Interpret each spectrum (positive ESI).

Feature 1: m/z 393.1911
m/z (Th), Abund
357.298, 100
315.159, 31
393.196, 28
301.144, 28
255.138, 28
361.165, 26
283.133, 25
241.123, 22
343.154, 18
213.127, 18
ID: Ion C21H29O7+, likely [M+H]+ of C21H28O7; structure open. Elutes at 8.5 min.
Assigned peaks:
- 213.127 C15H17O+
- 241.123 C16H17O2+
- 255.138 C17H19O2+
- 283.133 C18H19O3+
- 301.144 C18H21O4+
- 315.159 C19H23O4+
- 343.154 C20H23O5+
- 361.165 C20H25O6+
- 393.196 C21H29O7+ (precursor)

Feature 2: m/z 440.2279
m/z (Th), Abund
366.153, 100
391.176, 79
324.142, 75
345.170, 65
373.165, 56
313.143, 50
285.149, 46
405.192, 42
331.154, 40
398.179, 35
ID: Ion formula C22H34NO8+; adduct and structure open. Elutes at 8.4 min.
Assigned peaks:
- 313.143 C19H21O4+
- 331.154 C19H23O5+
- 345.170 C20H25O5+
- 373.165 C21H25O6+
- 391.176 C21H27O7+
- 405.192 C22H29O7+

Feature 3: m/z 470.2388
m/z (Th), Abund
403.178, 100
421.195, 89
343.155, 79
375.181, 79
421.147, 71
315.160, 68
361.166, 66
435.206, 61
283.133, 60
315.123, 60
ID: Ion formula C23H36NO9+; adduct and structure open. Elutes at 8.3 min.

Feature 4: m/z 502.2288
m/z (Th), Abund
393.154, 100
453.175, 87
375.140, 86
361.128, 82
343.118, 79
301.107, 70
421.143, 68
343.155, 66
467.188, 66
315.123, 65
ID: Likely calcium adduct ion: CaC18H39N4O8Na+. Elutes at 8.4 min.

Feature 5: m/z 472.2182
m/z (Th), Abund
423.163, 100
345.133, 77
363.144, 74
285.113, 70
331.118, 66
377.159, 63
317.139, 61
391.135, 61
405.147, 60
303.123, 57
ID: Ion C22H34NO10+, likely [M+NH4]+ of C22H30O10; structure open. Elutes at 8.3 min.

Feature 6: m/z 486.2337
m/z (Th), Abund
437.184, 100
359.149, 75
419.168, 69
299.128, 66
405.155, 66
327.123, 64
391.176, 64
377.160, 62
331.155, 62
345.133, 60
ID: Ion C23H36NO10+, likely [M+NH4]+ of C23H32O10; structure open. Elutes at 8.3 min.

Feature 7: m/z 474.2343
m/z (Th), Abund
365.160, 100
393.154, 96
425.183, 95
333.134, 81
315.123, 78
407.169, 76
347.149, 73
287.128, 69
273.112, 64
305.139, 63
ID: Ion formula probably C22H36NO10+. Elutes at 8.8 min.
Assigned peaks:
- 347.149 C19H23O6+
- 365.160 C19H25O7+
- 425.183 C21H29O9+

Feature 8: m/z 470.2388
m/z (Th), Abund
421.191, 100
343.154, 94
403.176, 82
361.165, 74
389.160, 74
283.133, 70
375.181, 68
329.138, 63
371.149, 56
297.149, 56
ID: Ion C23H36NO9+, likely [M+NH4]+ of C23H32O9; structure open. Elutes at 8.7 min.

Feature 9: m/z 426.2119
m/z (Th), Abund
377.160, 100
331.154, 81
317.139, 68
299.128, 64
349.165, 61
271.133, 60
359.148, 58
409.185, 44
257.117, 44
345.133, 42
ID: Ion C21H32NO8+, likely [M+NH4]+ of C21H28O8; structure open. Elutes at 8.6 min.
Assigned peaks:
- 299.128 C18H19O4+
- 317.139 C18H21O5+
- 349.165 C19H25O6+

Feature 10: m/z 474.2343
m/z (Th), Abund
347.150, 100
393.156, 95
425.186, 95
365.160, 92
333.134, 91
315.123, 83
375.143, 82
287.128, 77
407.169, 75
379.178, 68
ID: Ion formula probably C22H36NO10+. Elutes at 8.6 min.

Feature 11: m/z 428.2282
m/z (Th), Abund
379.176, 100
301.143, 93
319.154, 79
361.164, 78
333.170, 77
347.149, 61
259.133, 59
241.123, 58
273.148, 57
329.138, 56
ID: Ion C21H34NO8+, likely [M+NH4]+ of C21H30O8; structure open. Elutes at 8.7 min.

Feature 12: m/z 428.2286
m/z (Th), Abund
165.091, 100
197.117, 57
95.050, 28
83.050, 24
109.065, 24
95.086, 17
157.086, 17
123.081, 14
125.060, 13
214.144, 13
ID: Ion C21H34NO8+, likely [M+NH4]+ of C21H30O8; structure open. A better scan would help confirm this. Elutes at 8.5 min.
Assigned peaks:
- 83.050 C5H7O+
- 95.050 C6H7O+
- 95.086 C7H11+
- 109.065 C7H9O+
- 123.081 C8H11O+
- 125.060 C7H9O2+
- 157.086 C8H13O3+
- 165.091 C10H13O2+
- 197.117 C11H17O3+
- 214.144 C11H20NO3+

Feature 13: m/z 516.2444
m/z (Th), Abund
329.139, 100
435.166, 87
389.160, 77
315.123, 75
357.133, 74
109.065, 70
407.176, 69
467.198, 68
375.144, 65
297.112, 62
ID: Ion formula probably C24H38NO11+. Another ion of the same compound would help confirm this. Elutes at 8.6 min.
Assigned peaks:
- 109.065 C7H9O+
- 389.160 C21H25O7+
- 435.166 C22H27O9+

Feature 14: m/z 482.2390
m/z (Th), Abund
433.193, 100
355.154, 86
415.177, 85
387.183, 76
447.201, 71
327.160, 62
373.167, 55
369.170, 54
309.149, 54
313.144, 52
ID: Ion formula C24H36NO9+; adduct and structure open. Elutes at 8.3 min.

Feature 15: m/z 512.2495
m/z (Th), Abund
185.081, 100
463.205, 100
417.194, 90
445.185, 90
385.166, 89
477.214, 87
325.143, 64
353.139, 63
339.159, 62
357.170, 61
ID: Ion formula C25H38NO10+; adduct and structure open. A better scan would help confirm this. Elutes at 8.5 min.

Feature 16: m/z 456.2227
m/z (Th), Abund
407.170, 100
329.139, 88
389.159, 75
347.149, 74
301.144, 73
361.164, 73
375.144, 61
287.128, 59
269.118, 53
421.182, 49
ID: Ion C22H34NO9+, likely [M+NH4]+ of C22H30O9; structure open. Elutes at 8.5 min.

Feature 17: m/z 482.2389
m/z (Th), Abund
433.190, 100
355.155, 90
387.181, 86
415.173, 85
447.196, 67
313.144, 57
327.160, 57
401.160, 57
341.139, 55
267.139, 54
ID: Ion C24H36NO9+, likely [M+NH4]+ of C24H32O9; structure open. Elutes at 8.7 min.

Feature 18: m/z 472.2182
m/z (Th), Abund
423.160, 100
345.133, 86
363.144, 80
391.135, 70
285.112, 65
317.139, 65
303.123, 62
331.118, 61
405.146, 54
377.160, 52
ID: Ion formula C22H34NO10+; adduct and structure open. Elutes at 8.4 min.
Assigned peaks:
- 345.133 C19H21O6+
- 377.160 C20H25O7+

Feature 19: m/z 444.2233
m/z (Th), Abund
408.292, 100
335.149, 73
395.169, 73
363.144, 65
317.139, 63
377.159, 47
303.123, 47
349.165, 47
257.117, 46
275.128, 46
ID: Ion C21H34NO9+, likely [M+NH4]+ of C21H30O9; structure open. Elutes at 8.8 min.

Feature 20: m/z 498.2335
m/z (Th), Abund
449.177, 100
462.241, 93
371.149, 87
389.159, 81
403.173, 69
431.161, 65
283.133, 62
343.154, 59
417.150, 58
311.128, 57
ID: Ion formula probably C24H36NO10+. A better scan would help confirm this. Elutes at 8.7 min.

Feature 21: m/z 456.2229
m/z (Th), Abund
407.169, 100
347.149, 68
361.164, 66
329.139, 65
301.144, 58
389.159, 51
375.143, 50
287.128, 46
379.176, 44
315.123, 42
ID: Ion C22H34NO9+, likely [M+NH4]+ of C22H30O9; structure open. Elutes at 8.7 min.

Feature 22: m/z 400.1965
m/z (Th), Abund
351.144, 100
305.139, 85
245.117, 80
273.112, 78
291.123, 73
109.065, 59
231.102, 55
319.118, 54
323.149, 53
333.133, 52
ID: Ion C19H30NO8+, likely [M+NH4]+ of C19H26O8; structure open. Elutes at 8.3 min.
Assigned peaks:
- 109.065 C7H9O+
- 273.112 C16H17O4+
- 291.123 C16H19O5+
- 305.139 C17H21O5+
- 319.118 C17H19O6+
- 323.149 C17H23O6+
- 333.133 C18H21O6+

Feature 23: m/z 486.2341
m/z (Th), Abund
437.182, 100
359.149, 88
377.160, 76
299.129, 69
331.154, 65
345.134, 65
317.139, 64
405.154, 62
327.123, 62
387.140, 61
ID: Ion C23H36NO10+, likely [M+NH4]+ of C23H32O10; structure open. Elutes at 8.6 min.

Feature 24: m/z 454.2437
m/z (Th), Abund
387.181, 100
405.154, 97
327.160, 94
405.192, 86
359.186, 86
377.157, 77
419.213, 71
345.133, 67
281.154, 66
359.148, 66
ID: Ion C23H36NO8+, likely [M+NH4]+ of C23H32O8; structure open. Elutes at 8.6 min.

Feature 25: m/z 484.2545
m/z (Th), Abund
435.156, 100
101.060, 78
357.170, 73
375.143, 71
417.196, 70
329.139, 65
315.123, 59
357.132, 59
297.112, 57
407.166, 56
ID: Ion formula C24H38NO9+; adduct and structure open. A better scan would help confirm this. Some main peaks are unassigned, so the spectrum may be mixed. Elutes at 8.8 min.

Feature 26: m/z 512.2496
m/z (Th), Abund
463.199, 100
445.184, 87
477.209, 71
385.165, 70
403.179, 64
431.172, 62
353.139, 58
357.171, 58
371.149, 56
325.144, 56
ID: Ion formula probably C25H38NO10+. Elutes at 8.7 min.

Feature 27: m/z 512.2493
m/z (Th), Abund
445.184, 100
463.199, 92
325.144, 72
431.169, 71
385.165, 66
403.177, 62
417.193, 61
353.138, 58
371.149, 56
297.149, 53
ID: Ion formula C25H38NO10+; adduct and structure open. Elutes at 8.8 min.
Assigned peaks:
- 385.165 C22H25O6+
- 403.177 C22H27O7+
- 417.193 C23H29O7+

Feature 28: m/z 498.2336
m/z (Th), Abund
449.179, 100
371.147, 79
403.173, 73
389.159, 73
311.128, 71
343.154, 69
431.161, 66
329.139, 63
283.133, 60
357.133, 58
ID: Ion formula probably C24H36NO10+. A better scan would help confirm this. Elutes at 8.5 min.

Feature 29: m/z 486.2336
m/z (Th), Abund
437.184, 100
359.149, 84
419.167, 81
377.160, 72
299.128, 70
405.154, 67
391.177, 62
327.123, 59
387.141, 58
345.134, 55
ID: Ion C23H36NO10+, likely [M+NH4]+ of C23H32O10; structure open. Elutes at 8.5 min.

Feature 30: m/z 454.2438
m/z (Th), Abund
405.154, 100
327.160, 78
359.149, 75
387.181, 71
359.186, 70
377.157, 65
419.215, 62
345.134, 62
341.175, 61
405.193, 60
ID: Ion formula C23H36NO8+; adduct and structure open. Elutes at 8.3 min.

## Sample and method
Source given for the study: environmental samples
MS platform: Q Exactive
Setting: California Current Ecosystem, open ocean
Material: seawater dissolved organic matter
Extract: solid-phase extraction, PPL cartridge
Data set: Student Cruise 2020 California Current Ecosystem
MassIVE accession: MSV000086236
